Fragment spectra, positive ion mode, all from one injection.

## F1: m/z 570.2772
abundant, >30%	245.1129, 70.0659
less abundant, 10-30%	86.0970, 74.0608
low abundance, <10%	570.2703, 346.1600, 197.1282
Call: Tentative composition C25H40N5O10+. Estimated probability 0.51. RT 1.1 min.
Peak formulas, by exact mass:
m/z 70.0659 C4H8N+
m/z 74.0608 C3H8NO+
m/z 86.0970 C5H12N+
m/z 197.1282 C10H17N2O2+
m/z 245.1129 C10H17N2O5+

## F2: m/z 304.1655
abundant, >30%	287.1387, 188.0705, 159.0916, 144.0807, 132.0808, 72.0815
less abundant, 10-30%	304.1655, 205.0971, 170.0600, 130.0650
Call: Likely tryptophylvaline, CC(C)C(NC(=O)C(N)Cc1c[nH]c2ccccc12)C(=O)O or a close isomer (C16H21N3O3, [M+H]+). Class: Carboxylic acids and derivatives. Estimated probability 0.73. RT 1.1 min.
Peak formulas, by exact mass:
m/z 72.0815 C4H10N+
m/z 130.0650 C9H8N+
m/z 132.0808 C9H10N+
m/z 144.0807 C10H10N+
m/z 159.0916 C10H11N2+
m/z 170.0600 C11H8NO+
m/z 188.0705 C11H10NO2+
m/z 205.0971 C11H13N2O2+ (loss of C5H9NO)
m/z 287.1387 C16H19N2O3+ (loss of NH3)
m/z 304.1655 C16H22N3O3+ (precursor)
Chance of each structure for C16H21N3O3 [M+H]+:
tryptophylvaline, CC(C)C(NC(=O)C(N)Cc1c[nH]c2ccccc12)C(=O)O, p=73%
none of these, p=27%

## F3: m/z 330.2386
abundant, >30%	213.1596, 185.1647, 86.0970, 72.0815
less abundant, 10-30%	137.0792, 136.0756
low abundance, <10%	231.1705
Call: Likely formula C16H31N3O4 ([M+H]+, ion C16H32N3O4+). Estimated probability 0.99. RT 1.1 min.
Peak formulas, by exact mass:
m/z 72.0815 C4H10N+
m/z 86.0970 C5H12N+
m/z 136.0756 C8H10NO+
m/z 185.1647 C10H21N2O+
m/z 213.1596 C11H21N2O2+
m/z 231.1705 C11H23N2O3+ (loss of C5H9NO)
Chance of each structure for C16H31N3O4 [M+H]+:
Leu-Val-Val, CC(C)CC(N)C(=O)NC(C(=O)NC(C(=O)O)C(C)C)C(C)C, p=11%
Ile-Val-Val, CCC(C)C(N)C(=O)NC(C(=O)NC(C(=O)O)C(C)C)C(C)C, p=5%
Val-Ile-Val, CCC(C)C(NC(=O)C(N)C(C)C)C(=O)NC(C(=O)O)C(C)C, p=5%
Val-Leu-Val, CC(C)CC(NC(=O)C(N)C(C)C)C(=O)NC(C(=O)O)C(C)C, p=3%
none of these, p=76%

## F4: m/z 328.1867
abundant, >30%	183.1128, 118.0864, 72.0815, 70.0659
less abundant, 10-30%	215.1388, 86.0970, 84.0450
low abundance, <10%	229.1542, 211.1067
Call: Likely formula C15H25N3O5 ([M+H]+, ion C15H26N3O5+). Estimated probability 0.90. RT 1.1 min.
Peak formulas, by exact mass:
m/z 70.0659 C4H8N+
m/z 72.0815 C4H10N+
m/z 84.0450 C4H6NO+
m/z 86.0970 C5H12N+
m/z 118.0864 C5H12NO2+
m/z 183.1128 C9H15N2O2+
m/z 215.1388 C10H19N2O3+
m/z 229.1542 C11H21N2O3+ (loss of C4H5NO2)
Chance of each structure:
CC(C)C(NC(=O)C(NC(=O)C1CCC(=O)N1)C(C)C)C(=O)O as [M+H]+ (in silico), p=16%
Glu-Val-Val, CC(C)C(NC(=O)C(NC(=O)C(N)CCC(=O)O)C(C)C)C(=O)O as [M+H-H2O]+, p=10%
none of these, p=74%

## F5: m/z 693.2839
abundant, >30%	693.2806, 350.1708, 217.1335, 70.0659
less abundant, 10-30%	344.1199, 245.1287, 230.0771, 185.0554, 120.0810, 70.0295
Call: Fragments with one fitting formula: 120.0810 C8H10N+. Often a marker: 120.0810 (phenylalanine immonium); isomers are possible. RT 1.2 min.

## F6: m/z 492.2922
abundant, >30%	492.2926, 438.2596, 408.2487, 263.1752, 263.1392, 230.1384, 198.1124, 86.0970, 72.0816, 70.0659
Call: Likely formula C22H41N3O9 ([M+H]+, ion C22H42N3O9+). Estimated probability 0.78. RT 1.2 min.
Peak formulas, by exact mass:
m/z 70.0659 C4H8N+
m/z 72.0816 C4H10N+
m/z 86.0970 C5H12N+
m/z 198.1124 C10H16NO3+
m/z 230.1384 C11H20NO4+
m/z 263.1392 C14H19N2O3+
m/z 263.1752 C15H23N2O2+
m/z 408.2487 C21H34N3O5+ (loss of CH8O4)
m/z 438.2596 C22H36N3O6+ (loss of 3 H2O)
m/z 492.2926 C22H42N3O9+ (precursor)
Chance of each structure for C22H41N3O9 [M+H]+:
CC(C)CC(NC(=O)C(NCC(=O)C(O)C(O)C(O)CO)C(C)C)C(=O)NC(C(=O)O)C(C)C (in silico), p=12%
none of these, p=88%

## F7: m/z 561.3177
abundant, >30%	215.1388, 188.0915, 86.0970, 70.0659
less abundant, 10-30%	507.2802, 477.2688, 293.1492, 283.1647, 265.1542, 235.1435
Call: Fragments with one fitting formula: 86.0970 C5H12N+. Often a marker: 86.0970 (leucine or isoleucine immonium); isomers are possible. RT 1.2 min.

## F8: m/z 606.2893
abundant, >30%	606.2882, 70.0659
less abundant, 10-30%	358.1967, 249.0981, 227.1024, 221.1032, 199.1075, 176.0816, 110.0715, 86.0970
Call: Fragments with one fitting formula: 110.0715 C5H8N3+, 86.0970 C5H12N+. Often a marker: 110.0715 (histidine immonium); isomers are possible. RT 1.2 min.

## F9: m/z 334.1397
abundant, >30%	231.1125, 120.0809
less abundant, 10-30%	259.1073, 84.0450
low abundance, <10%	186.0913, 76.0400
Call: Tentatively Glu-Phe-Gly, NC(CCC(=O)O)C(=O)NC(Cc1ccccc1)C(=O)NCC(=O)O or a related isomer (C16H21N3O6, [M+H-H2O]+). Class: Polypeptides. Estimated probability 0.50. RT 1.2 min.
Peak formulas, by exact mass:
m/z 76.0400 C2H6NO2+
m/z 84.0450 C4H6NO+
m/z 120.0809 C8H10N+
m/z 186.0913 C12H12NO+
m/z 231.1125 C13H15N2O2+
m/z 259.1073 C14H15N2O3+ (loss of C2H5NO2)
Chance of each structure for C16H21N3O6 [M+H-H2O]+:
Glu-Phe-Gly, NC(CCC(=O)O)C(=O)NC(Cc1ccccc1)C(=O)NCC(=O)O, p=50%
none of these, p=50%

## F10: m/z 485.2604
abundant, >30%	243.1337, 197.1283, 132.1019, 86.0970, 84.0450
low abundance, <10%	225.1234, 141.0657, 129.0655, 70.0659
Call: Tentative composition C22H37N4O8+. Class: Carboxylic acids and derivatives. Estimated probability 0.90. RT 1.2 min.
Peak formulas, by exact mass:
m/z 70.0659 C4H8N+
m/z 84.0450 C4H6NO+
m/z 86.0970 C5H12N+
m/z 129.0655 C5H9N2O2+
m/z 132.1019 C6H14NO2+
m/z 141.0657 C6H9N2O2+
m/z 197.1283 C10H17N2O2+
m/z 225.1234 C11H17N2O3+
m/z 243.1337 C11H19N2O4+

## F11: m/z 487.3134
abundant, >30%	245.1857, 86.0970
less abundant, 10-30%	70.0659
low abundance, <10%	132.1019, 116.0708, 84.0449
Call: Tentative composition C23H43N4O7+. This spectrum alone may not be enough to confirm it. Estimated probability 0.68. RT 1.2 min.
Peak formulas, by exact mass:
m/z 70.0659 C4H8N+
m/z 84.0449 C4H6NO+
m/z 86.0970 C5H12N+
m/z 116.0708 C5H10NO2+
m/z 132.1019 C6H14NO2+
m/z 245.1857 C12H25N2O3+

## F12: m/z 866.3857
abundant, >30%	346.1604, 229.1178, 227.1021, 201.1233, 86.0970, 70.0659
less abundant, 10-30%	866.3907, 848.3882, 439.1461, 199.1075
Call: Fragments with one fitting formula: 86.0970 C5H12N+. Often a marker: 86.0970 (leucine or isoleucine immonium); isomers are possible. RT 1.2 min.

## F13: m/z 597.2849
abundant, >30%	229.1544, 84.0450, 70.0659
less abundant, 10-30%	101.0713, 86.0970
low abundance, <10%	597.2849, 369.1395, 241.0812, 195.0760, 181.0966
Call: Likely formula C26H40N6O10 ([M+H]+, ion C26H41N6O10+). Estimated probability 0.82. RT 1.2 min.
Peak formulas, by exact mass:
m/z 70.0659 C4H8N+
m/z 84.0450 C4H6NO+
m/z 86.0970 C5H12N+
m/z 101.0713 C4H9N2O+
m/z 181.0966 C9H13N2O2+
m/z 195.0760 C9H11N2O3+
m/z 229.1544 C11H21N2O3+
m/z 597.2849 C26H41N6O10+ (precursor)

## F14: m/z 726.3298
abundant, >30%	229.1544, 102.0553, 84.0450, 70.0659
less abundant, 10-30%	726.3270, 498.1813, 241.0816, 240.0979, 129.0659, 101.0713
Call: Fragments with one fitting formula: 129.0659 C5H9N2O2+, 102.0553 C4H8NO2+, 101.0713 C4H9N2O+, 84.0450 C4H6NO+. Often a marker: 84.0450 (glutamate or glutamine fragment); isomers are possible. RT 1.2 min.

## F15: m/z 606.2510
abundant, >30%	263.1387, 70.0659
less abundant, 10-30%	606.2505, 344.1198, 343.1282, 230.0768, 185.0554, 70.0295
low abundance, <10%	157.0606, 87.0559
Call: Fragments with one fitting formula: 157.0606 C6H9N2O3+, 87.0559 C3H7N2O+. RT 1.2 min.

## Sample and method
Species: Solanum tuberosum
Acquired on: Orbitrap
Material: tuber skin (periderm)
Extract: methanol with 1% acetic acid
Tags: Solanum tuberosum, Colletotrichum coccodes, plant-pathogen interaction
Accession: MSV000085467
